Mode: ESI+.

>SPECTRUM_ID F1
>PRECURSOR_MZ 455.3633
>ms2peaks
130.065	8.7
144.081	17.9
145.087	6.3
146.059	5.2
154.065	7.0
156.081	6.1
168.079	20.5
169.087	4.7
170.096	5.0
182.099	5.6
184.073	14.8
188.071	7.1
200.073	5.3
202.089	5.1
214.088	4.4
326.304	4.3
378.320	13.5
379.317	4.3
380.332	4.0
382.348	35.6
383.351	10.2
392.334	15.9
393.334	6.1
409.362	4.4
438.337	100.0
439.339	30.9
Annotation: Tentative composition C29H47N2O2+. This scan alone may not settle the call. Estimated probability 0.74. RT 8.1 min.
Assigned peaks: 130.065: C9H8N+ | 144.081: C10H10N+ | 146.059: C9H8NO+ | 154.065: C11H8N+ | 156.081: C11H10N+ | 170.096: C12H12N+ | 188.071: C11H10NO2+ | 326.304: C20H40NO2+ | 380.332: C27H42N+ | 382.348: C27H44N+ | 438.337: C29H44NO2+

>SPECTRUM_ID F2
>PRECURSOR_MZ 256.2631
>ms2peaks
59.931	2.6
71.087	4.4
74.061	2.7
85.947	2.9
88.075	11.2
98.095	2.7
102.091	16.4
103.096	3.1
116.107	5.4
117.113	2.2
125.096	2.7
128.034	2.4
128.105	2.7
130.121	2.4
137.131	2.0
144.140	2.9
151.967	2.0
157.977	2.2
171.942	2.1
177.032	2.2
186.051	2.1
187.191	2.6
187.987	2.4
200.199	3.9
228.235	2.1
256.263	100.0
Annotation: Ion C16H34NO+, likely [M+H]+ of C16H33NO; structure open. RT 8.2 min.

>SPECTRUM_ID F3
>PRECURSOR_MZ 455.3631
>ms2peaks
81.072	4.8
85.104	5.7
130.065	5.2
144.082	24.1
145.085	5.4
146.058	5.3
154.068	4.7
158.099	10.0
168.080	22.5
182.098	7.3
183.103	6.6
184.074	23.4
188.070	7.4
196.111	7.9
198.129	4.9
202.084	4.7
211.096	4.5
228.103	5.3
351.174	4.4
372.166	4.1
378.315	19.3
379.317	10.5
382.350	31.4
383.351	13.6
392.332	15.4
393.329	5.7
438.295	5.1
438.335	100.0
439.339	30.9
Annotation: Tentative composition C29H47N2O2+. This scan alone may not settle the call. RT 8.4 min.

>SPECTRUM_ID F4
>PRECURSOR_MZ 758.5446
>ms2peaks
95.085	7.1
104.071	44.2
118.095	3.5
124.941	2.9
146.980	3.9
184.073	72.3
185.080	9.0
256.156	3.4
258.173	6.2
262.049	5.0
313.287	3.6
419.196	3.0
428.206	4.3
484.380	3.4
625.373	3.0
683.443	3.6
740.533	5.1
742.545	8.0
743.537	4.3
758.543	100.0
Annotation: By mass alone: 104.071 C4H10NO2+, 95.085 C7H11+. RT 8.2 min.

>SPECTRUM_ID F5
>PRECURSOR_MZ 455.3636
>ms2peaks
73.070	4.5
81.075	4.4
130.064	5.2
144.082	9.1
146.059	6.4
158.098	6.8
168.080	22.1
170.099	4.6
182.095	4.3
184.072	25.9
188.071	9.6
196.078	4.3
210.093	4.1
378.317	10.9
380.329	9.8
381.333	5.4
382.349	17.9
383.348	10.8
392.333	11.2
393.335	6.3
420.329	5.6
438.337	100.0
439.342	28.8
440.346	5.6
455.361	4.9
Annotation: Tentative composition C29H47N2O2+. This scan alone may not settle the call. Estimated probability 0.77. RT 8.3 min.
Assigned peaks: 130.064: C9H8N+ | 144.082: C10H10N+ | 188.071: C11H10NO2+ | 378.317: C27H40N+ | 392.333: C28H42N+ | 438.337: C29H44NO2+ | 455.361: C29H47N2O2+ (precursor)

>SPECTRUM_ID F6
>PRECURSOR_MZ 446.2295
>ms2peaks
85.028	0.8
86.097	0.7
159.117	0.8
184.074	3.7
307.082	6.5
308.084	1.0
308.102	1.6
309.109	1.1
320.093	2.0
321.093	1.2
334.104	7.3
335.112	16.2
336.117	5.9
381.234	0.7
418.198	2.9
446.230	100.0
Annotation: Neutral losses: C2H4 to 418.198. By mass alone: 159.117 C12H15+. Formula candidates: C21H37NO7P+ (score 0.47, explains 68%). RT 8.6 min.

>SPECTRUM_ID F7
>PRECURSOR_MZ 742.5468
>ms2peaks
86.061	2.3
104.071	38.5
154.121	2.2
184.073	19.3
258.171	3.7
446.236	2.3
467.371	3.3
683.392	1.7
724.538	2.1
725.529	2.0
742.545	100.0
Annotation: By mass alone: 104.071 C4H10NO2+, 86.061 C4H8NO+. RT 8.6 min.

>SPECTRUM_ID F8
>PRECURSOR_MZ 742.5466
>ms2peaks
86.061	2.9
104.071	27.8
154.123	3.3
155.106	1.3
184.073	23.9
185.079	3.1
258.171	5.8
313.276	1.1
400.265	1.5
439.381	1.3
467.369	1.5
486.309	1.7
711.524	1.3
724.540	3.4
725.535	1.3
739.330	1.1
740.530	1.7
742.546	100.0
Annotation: By mass alone: 154.123 C9H16NO+, 104.071 C4H10NO2+, 86.061 C4H8NO+. RT 8.3 min.

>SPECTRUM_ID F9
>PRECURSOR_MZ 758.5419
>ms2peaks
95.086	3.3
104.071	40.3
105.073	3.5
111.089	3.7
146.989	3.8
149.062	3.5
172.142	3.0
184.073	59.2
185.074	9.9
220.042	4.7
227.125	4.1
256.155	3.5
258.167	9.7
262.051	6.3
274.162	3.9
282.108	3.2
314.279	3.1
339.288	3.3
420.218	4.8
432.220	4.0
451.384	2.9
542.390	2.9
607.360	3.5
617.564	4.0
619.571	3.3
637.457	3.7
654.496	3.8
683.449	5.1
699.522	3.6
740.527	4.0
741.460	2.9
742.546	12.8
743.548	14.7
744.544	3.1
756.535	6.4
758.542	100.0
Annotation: By mass alone: 104.071 C4H10NO2+, 95.086 C7H11+. RT 8.2 min.

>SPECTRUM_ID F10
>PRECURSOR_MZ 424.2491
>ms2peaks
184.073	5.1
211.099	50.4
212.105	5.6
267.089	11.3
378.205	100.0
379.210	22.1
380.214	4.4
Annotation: Formula candidates: C26H34NO4+ (score 0.28, explains 56%). RT 8.4 min.

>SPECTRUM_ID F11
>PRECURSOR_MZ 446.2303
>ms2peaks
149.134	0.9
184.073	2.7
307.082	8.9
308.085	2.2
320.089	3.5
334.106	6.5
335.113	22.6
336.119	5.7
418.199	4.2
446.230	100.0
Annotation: Neutral losses: C2H4 to 418.199. Formula candidates: C21H37NO7P+ (score 0.53, explains 75%). The first would be C21H36NO7P as [M+H]+. If C21H37NO7P+: peaks explained: 418.199 C19H33NO7P+, 334.106 C13H21NO7P+, 320.089 C12H19NO7P+. RT 8.6 min.

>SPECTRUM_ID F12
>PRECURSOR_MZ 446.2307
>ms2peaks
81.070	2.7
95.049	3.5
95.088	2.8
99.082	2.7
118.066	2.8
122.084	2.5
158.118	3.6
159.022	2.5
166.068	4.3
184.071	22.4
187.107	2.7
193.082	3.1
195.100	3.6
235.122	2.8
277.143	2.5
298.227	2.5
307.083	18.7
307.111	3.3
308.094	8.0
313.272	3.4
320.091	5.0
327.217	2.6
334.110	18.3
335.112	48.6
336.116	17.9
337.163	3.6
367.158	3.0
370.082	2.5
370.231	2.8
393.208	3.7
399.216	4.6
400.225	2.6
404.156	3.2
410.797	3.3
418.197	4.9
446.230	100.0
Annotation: By mass alone: 158.118 C8H16NO2+, 95.049 C6H7O+, 81.070 C6H9+. RT 8.4 min.

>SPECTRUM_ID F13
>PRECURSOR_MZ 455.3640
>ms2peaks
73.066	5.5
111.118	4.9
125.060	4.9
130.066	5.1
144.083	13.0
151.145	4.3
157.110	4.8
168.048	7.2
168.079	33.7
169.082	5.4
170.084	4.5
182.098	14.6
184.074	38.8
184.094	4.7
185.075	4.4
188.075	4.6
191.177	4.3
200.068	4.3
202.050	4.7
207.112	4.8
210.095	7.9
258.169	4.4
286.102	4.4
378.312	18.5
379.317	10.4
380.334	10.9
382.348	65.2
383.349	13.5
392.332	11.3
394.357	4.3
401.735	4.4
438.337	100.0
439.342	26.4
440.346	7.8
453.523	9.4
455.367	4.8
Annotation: Neutral losses: NH3 to 438.337, C2H5NO2 to 380.334. By mass alone: 130.066 C9H8N+, 73.066 C4H9O+. RT 8.4 min.

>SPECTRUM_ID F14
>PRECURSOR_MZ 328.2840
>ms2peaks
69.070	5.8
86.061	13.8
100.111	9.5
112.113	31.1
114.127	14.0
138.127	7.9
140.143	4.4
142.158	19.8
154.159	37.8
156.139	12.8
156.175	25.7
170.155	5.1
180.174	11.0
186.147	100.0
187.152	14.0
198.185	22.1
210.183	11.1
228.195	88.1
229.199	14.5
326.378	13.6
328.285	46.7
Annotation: The ion is C19H38NO3+. Estimated probability 0.91. RT 8.2 min.
Assigned peaks: 69.070: C5H9+ | 86.061: C4H8NO+ | 100.111: C6H14N+ | 112.113: C7H14N+ | 138.127: C9H16N+ | 140.143: C9H18N+ | 142.158: C9H20N+ | 154.159: C10H20N+ | 156.139: C9H18NO+ | 156.175: C10H22N+ | 170.155: C10H20NO+ | 180.174: C12H22N+ | 198.185: C12H24NO+ | 228.195: C13H26NO2+ | 328.285: C19H38NO3+ (precursor)

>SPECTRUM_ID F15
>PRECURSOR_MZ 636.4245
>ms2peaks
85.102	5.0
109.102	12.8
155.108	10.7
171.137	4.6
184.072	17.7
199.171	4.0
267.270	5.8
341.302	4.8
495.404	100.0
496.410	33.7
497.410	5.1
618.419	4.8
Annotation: Tentative composition C32H63NO9P+. This scan alone may not settle the call. Estimated probability 0.75. RT 8.5 min.
Assigned peaks: 85.102: C6H13+ | 155.108: C9H15O2+ | 495.404: C30H55O5+

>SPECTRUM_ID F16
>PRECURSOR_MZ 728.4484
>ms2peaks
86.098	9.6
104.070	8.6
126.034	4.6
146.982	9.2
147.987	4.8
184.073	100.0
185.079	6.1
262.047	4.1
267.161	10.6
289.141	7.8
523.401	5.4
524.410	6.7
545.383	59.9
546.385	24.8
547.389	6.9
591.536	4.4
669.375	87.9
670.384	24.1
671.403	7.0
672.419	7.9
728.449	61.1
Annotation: Tentative composition C36H68NNaO10P+. Estimated probability 0.79. RT 8.0 min.
Assigned peaks: 104.070: C4H10NO2+ | 146.982: C2H5NaO4P+ | 147.987: C3H2NO6+ | 267.161: C18H21NO+• | 523.401: C31H55O6+ | 669.375: C33H59NaO10P+ | 670.384: C33H60NaO10P+• | 672.419: C33H64NNaO9P+ | 728.449: C36H68NNaO10P+ (precursor)

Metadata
Acquired on: impact
Run type: medium control
Medium: Soothill artificial sputum medium
Setting: static 24-well plate, 37 C
Time: 72 h
Study: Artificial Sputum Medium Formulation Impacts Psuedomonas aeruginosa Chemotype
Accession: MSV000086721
